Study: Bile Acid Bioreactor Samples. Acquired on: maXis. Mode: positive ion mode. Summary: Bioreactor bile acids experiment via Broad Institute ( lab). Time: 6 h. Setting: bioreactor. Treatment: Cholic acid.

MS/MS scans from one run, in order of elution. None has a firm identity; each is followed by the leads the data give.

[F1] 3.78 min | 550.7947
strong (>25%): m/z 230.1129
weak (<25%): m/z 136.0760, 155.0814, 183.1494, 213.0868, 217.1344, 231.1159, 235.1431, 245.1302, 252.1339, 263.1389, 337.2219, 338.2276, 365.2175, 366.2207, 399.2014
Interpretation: Low-mass fragments fit 155.0814 C7H11N2O2+, 136.0760 C8H10NO+.

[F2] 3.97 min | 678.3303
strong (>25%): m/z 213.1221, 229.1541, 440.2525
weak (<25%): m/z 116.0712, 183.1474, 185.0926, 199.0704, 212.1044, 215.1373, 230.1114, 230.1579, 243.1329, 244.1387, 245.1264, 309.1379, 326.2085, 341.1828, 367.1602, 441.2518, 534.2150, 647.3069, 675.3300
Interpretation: Not annotated.

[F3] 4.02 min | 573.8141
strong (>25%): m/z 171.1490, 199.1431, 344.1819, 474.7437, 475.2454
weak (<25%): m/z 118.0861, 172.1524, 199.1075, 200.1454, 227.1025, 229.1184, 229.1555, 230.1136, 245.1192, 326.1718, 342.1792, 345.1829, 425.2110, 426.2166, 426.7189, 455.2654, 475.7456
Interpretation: Low-mass fragments fit 171.1490 C9H19N2O+, 118.0861 C5H12NO2+.

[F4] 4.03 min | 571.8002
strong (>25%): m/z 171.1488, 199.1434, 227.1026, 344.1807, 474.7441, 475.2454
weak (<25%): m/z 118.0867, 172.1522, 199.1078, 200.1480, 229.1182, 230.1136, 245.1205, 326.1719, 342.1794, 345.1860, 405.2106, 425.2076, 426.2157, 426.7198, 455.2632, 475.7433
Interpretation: Low-mass fragments fit 171.1488 C9H19N2O+, 118.0867 C5H12NO2+.

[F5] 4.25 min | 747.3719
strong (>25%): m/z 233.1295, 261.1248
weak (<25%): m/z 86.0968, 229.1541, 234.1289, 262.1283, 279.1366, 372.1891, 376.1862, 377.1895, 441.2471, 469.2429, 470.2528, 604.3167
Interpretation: Likely formula C39H50N6O9 ([M+H]+, ion C39H51N6O9+).

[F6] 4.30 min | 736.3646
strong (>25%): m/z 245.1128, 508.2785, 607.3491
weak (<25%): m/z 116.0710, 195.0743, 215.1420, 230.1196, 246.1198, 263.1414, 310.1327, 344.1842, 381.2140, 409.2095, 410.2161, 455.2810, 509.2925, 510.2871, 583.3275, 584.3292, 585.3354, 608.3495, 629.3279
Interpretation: Low-mass fragments fit 116.0710 C5H10NO2+.

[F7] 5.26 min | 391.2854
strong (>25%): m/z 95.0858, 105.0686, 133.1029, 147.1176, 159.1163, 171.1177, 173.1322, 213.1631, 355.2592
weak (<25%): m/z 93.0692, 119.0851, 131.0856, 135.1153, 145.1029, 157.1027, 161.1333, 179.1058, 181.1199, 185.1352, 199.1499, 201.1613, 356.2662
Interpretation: The ion is C24H39O4+. This scan alone may not settle the call.

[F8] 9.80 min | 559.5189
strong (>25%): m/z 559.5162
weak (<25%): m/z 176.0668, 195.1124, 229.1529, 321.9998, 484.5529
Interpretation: The ion is C34H68N2NaO2+. Another ion of the same compound would help confirm this.

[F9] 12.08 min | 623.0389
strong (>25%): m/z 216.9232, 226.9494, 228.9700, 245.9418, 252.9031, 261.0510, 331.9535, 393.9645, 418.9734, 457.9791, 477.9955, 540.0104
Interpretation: Reads as inorganic or metal-containing ion. Confidence 0.65.

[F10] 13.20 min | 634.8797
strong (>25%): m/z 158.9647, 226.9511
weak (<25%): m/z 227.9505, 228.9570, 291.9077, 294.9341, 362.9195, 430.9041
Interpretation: Reads as inorganic or metal-containing ion. Confidence 0.80.
